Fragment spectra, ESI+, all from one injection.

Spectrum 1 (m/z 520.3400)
104.1068(34) = C5H14NO+
146.9818(27)
147.9853(3)
148.9861(5)
184.0733(100) = C5H15NO4P+
264.2689(3)
313.2733(5) = C19H37O3+
314.2773(7)
315.2799(11)
460.2514(8)
461.2539(24)
502.3293(7) = C26H49NO6P+ loss of H2O
502.4979(5)
520.3373(18) = C26H51NO7P+ precursor
What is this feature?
A weak lead: LPC 18:2, C26H50NO7P, [M+H]+. Estimated probability 0.58. RT = 444 s

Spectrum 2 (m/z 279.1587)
95.0852(17) = C7H11+ loss of C9H12O4
109.1010(12) = C8H13+ loss of C8H10O4
121.1011(4)
123.1168(10) = C9H15+ loss of C7H8O4
137.1325(7) = C10H17+ loss of C6H6O4
147.1169(3)
149.0232(100) = C8H5O3+ loss of C8H18O
151.1481(3)
173.1332(4)
191.1427(2)
195.1378(3)
209.1534(4) = C13H21O2+ loss of C3H2O2
223.1693(2)
243.2111(3)
261.2233(5)
Best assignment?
Likely formula C16H22O4 ([M+H]+, ion C16H23O4+). Class: Benzene and substituted derivatives. Estimated probability 0.95. RT = 443 s.
Chance of each structure for C16H22O4 [M+H]+: Dibutyl phthalate, CCCCOC(=O)c1ccccc1C(=O)OCCCC (0.30); Diisobutyl phthalate, CC(C)COC(=O)c1ccccc1C(=O)OCC(C)C (0.07); MEHP, CCCCC(CC)COC(=O)c1ccccc1C(=O)O (0.05); something else (0.58)

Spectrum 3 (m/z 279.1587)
95.0852(14) = C7H11+ loss of C9H12O4
109.1011(10) = C8H13+ loss of C8H10O4
122.9163(2)
123.1168(8) = C9H15+ loss of C7H8O4
137.1326(7) = C10H17+ loss of C6H6O4
149.0231(100) = C8H5O3+ loss of C8H18O
151.1482(5) = C11H19+ loss of C5H4O4
159.1148(2)
173.1324(4)
253.8288(2)
261.2214(6)
What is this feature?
[M+H]+ of C16H22O4; a weak lead is Dibutyl phthalate, CCCCOC(=O)c1ccccc1C(=O)OCCCC or something close to it. Class: Benzene and substituted derivatives. Estimated probability 0.50. RT = 452 s.
Chance of each structure for C16H22O4 [M+H]+: Dibutyl phthalate, CCCCOC(=O)c1ccccc1C(=O)OCCCC (0.50); Diisobutyl phthalate, CC(C)COC(=O)c1ccccc1C(=O)OCC(C)C (0.07); MEHP, CCCCC(CC)COC(=O)c1ccccc1C(=O)O (0.05); something else (0.38)

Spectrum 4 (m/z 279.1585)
95.0853(30) = C7H11+ loss of C9H12O4
107.0860(3)
109.1009(16) = C8H13+ loss of C8H10O4
121.1013(5) = C9H13+ loss of C7H10O4
123.1167(15) = C9H15+ loss of C7H8O4
133.1018(3)
135.1170(7) = C10H15+ loss of C6H8O4
137.1324(14) = C10H17+ loss of C6H6O4
149.0232(100) = C8H5O3+ loss of C8H18O
149.1332(4) = C11H17+ loss of C5H6O4
151.1480(7) = C11H19+ loss of C5H4O4
163.1478(3)
173.1330(6) = C13H17+ loss of C3H6O4
177.1277(4)
179.1425(2)
191.1423(3)
195.1375(6) = C12H19O2+ loss of C4H4O2
209.1548(8)
223.1692(7) = C14H23O2+ loss of C2O2
237.1882(3)
243.2102(3)
261.2213(15)
Which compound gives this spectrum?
Likely formula C16H22O4 ([M+H]+, ion C16H23O4+). Class: Benzene and substituted derivatives. Estimated probability 0.99. RT = 477 s.
Chance of each structure for C16H22O4 [M+H]+: Dibutyl phthalate, CCCCOC(=O)c1ccccc1C(=O)OCCCC (0.30); Diisobutyl phthalate, CC(C)COC(=O)c1ccccc1C(=O)OCC(C)C (0.10); MEHP, CCCCC(CC)COC(=O)c1ccccc1C(=O)O (0.04); something else (0.56)

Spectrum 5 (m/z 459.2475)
95.0853(3)
146.9818(100) = C2H5NaO4P+
239.2367(2)
257.2478(5) = C16H33O2+
313.2738(89) = C19H37O3+ loss of C2H4NaO4P
441.3723(5)
459.2482(48) = C21H41NaO7P+ precursor
Which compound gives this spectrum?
[M+Na]+ of C21H41O7P; a weak lead is C=COP(=O)(O)OCC(O)COC(=O)CCCCCCCCCCCCCCC or something close to it. Class: Glycerophospholipids. Estimated probability 0.51. RT = 446 s.
Chance of each structure for C21H41O7P [M+Na]+: C=COP(=O)(O)OCC(O)COC(=O)CCCCCCCCCCCCCCC (0.25); CCCCCCCCCCCCCCCC(=O)OCC(O)COP1(=O)OCCO1 (in silico) (0.10); something else (0.65)

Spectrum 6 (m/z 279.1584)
95.0851(8) = C7H11+ loss of C9H12O4
104.1064(6)
109.1011(4) = C8H13+ loss of C8H10O4
123.1179(3)
149.0232(100) = C8H5O3+ loss of C8H18O
173.1352(3)
184.0728(7)
236.2371(3)
240.0996(7)
261.2160(3)
What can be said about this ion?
[M+H]+ of C16H22O4; a weak lead is Dibutyl phthalate, CCCCOC(=O)c1ccccc1C(=O)OCCCC or something close to it. Class: Benzene and substituted derivatives. Estimated probability 0.50. RT = 421 s.
Chance of each structure for C16H22O4 [M+H]+: Dibutyl phthalate, CCCCOC(=O)c1ccccc1C(=O)OCCCC (0.50); Diisobutyl phthalate, CC(C)COC(=O)c1ccccc1C(=O)OCC(C)C (0.07); MEHP, CCCCC(CC)COC(=O)c1ccccc1C(=O)O (0.05); something else (0.38)

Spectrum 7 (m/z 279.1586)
93.0691(3)
95.0852(21) = C7H11+ loss of C9H12O4
107.0848(3)
109.1011(11) = C8H13+ loss of C8H10O4
121.1008(3)
123.1166(11) = C9H15+ loss of C7H8O4
137.1324(11) = C10H17+ loss of C6H6O4
147.1169(2)
149.0232(100) = C8H5O3+ loss of C8H18O
149.1322(5) = C11H17+ loss of C5H6O4
151.1483(3)
173.1320(4)
177.1257(4)
209.1639(3)
219.2126(3)
236.2393(3)
261.2213(5)
What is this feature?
Likely formula C16H22O4 ([M+H]+, ion C16H23O4+). Class: Benzene and substituted derivatives. Estimated probability 0.97. RT = 467 s.
Chance of each structure for C16H22O4 [M+H]+: Dibutyl phthalate, CCCCOC(=O)c1ccccc1C(=O)OCCCC (0.30); Diisobutyl phthalate, CC(C)COC(=O)c1ccccc1C(=O)OCC(C)C (0.10); MEHP, CCCCC(CC)COC(=O)c1ccccc1C(=O)O (0.04); something else (0.56)

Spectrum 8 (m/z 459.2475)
146.9449(100) = CHNaO5P+
313.2739(80) = C19H37O3+ loss of C2H4NaO4P
317.3635(2)
335.3538(17)
347.3817(2)
361.3643(3)
399.4579(4)
401.3341(2)
403.2758(4)
413.3995(4)
415.3548(12)
423.4622(7)
427.3542(3)
431.5126(3)
440.7543(5)
441.3752(66)
442.3371(6)
Best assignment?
Likely formula C21H41O7P ([M+Na]+, ion C21H41NaO7P+). Class: Glycerophospholipids. A better scan would help confirm this. Estimated probability 0.72. RT = 446 s.
Chance of each structure for C21H41O7P [M+Na]+: C=COP(=O)(O)OCC(O)COC(=O)CCCCCCCCCCCCCCC (0.18); CCCCCCCCCCCCCCCC(=O)OCC(O)COP1(=O)OCCO1 (in silico) (0.07); something else (0.75)

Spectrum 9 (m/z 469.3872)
95.0852(8) = C7H11+
97.1009(10) = C7H13+
109.1008(8) = C8H13+
111.1166(6) = C8H15+
123.1167(6) = C9H15+
133.1012(7) = C10H13+
135.1171(8) = C10H15+
147.1167(5) = C11H15+
149.1323(7) = C11H17+
153.1272(8) = C10H17O+
161.1326(6) = C12H17+
163.1479(6) = C12H19+
167.1428(6) = C11H19O+
175.1476(7) = C13H19+
189.1641(6) = C14H21+
263.2372(6) = C18H31O+
273.2216(5)
291.2318(34)
397.3457(16) = C28H45O+ loss of H8O4
405.3724(5) = C27H49O2+ loss of CH2O2 + H2O
415.3566(100) = C28H47O2+ loss of 3 H2O
433.3675(27) = C28H49O3+ loss of 2 H2O
What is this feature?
Likely formula C28H52O5 ([M+H]+, ion C28H53O5+). Estimated probability 0.70. RT = 421 s

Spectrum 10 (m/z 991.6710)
478.2953(16) = C30H40NO4+
496.3088(100)
510.3448(6)
599.3907(35) = C29H60O10P+
What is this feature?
Ion formula C48H101N2O14P2+; adduct and structure open. A better scan would help confirm this. Estimated probability 0.97. RT = 464 s

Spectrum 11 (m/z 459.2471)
146.9819(37) = C2H5NaO4P+
176.9925(1)
257.2479(1)
313.2739(31) = C19H37O3+ loss of C2H4NaO4P
335.2551(1)
415.2226(5) = C19H37NaO6P+ loss of C2H4O
441.3752(1)
459.2485(100) = C21H41NaO7P+ precursor
What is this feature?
[M+Na]+ of C21H41O7P; a weak lead is C=COP(=O)(O)OCC(O)COC(=O)CCCCCCCCCCCCCCC or something close to it. Class: Glycerophospholipids. Estimated probability 0.51. RT = 461 s.
Chance of each structure for C21H41O7P [M+Na]+: C=COP(=O)(O)OCC(O)COC(=O)CCCCCCCCCCCCCCC (0.25); CCCCCCCCCCCCCCCC(=O)OCC(O)COP1(=O)OCCO1 (in silico) (0.10); something else (0.65)

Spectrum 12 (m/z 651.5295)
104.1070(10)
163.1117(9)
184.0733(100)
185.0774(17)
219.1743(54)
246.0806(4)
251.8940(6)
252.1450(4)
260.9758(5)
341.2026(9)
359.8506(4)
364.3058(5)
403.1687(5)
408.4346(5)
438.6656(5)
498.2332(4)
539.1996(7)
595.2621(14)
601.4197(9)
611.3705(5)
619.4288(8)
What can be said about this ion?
Small ions: 163.1117 C11H15O+, 104.1070 C5H14NO+. No formula scored well. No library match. RT = 445 s

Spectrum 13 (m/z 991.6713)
478.3384(17) = C24H48NO8+
496.3523(100)
510.3372(6) = C35H44NO2+
599.4444(34)
Annotation?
Ion formula C48H101N2O14P2+; adduct and structure open. A better scan would help confirm this. Estimated probability 0.96. RT = 454 s

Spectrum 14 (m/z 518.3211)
104.1068(25) = C5H14NO+
146.9818(58) = C2H5NaO4P+
313.2737(41) = C19H37O3+
459.2482(100) = C21H41NaO7P+ loss of C3H9N
518.3228(15) = C24H50NNaO7P+ precursor
Annotation?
A weak lead: LPC 16:0, C24H50NO7P, [M+Na]+. Estimated probability 0.64. RT = 449 s

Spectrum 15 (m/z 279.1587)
95.0853(11) = C7H11+ loss of C9H12O4
109.1009(5) = C8H13+ loss of C8H10O4
123.1166(6) = C9H15+ loss of C7H8O4
130.0969(2)
135.1160(2)
137.1323(4)
149.0233(100) = C8H5O3+ loss of C8H18O
192.9355(2)
195.1369(3)
236.2363(5)
261.2191(3)
277.2494(2)
Identity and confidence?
[M+H]+ of C16H22O4; a weak lead is Dibutyl phthalate, CCCCOC(=O)c1ccccc1C(=O)OCCCC or something close to it. Class: Benzene and substituted derivatives. Estimated probability 0.51. RT = 429 s.
Chance of each structure for C16H22O4 [M+H]+: Dibutyl phthalate, CCCCOC(=O)c1ccccc1C(=O)OCCCC (0.51); Diisobutyl phthalate, CC(C)COC(=O)c1ccccc1C(=O)OCC(C)C (0.07); MEHP, CCCCC(CC)COC(=O)c1ccccc1C(=O)O (0.05); something else (0.37)

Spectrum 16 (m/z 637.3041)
337.0234(6) = C11H15O8P2+
393.0860(15) = C15H23O8P2+
469.1174(5) = C21H27O8P2+ loss of C12H24
525.1797(37) = C25H35O8P2+ loss of C8H16
581.2421(100) = C29H43O8P2+ loss of C4H8
637.3049(12) = C33H51O8P2+ precursor
Annotation?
Ion formula probably C33H51O8P2+. This ion alone may not settle the call. Estimated probability 0.72. RT = 488 s

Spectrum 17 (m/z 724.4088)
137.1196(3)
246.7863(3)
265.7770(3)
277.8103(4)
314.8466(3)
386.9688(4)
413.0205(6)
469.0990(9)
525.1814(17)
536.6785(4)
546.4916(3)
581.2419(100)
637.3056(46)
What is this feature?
Ranked ion formulas (unconfirmed): C38H64NO8P2+ (60% of fragment height); C34H62NO15+ (55% of fragment height). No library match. RT = 481 s

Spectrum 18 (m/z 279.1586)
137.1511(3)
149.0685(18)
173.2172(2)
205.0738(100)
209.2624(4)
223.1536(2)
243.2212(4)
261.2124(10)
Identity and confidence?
Ion formula C16H23O4+; adduct and structure open. A better scan would help confirm this. Much of the strong signal is not assigned to this ion. RT = 467 s

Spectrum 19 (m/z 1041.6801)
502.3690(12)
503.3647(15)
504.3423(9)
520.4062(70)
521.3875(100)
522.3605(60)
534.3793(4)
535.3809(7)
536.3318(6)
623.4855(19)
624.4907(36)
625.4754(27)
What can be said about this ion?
Ion formula probably C52H101N2O14P2+. What was isolated is the M+2 isotope of that ion. RT = 416 s

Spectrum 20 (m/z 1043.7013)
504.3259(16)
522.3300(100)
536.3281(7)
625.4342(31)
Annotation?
Ion formula C52H105N2O14P2+; adduct and structure open. A better scan would help confirm this. Much of the strong signal is not assigned to this ion. RT = 471 s

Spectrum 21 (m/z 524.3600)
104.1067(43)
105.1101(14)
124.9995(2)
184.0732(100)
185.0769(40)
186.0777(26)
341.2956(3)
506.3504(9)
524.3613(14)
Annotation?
Ion formula probably C26H53NO7P+. What was isolated is the M+2 isotope of that ion. Estimated probability 0.76. RT = 471 s

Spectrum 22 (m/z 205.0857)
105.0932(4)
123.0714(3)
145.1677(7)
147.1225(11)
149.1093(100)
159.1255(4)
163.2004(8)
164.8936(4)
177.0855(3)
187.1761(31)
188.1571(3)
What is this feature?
Ion formula probably C12H13O3+. A better scan would help confirm this. Much of the strong signal is not assigned to this ion. RT = 435 s

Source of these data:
Source: Homo sapiens
Mass spectrometer: LTQ Velos ETD
This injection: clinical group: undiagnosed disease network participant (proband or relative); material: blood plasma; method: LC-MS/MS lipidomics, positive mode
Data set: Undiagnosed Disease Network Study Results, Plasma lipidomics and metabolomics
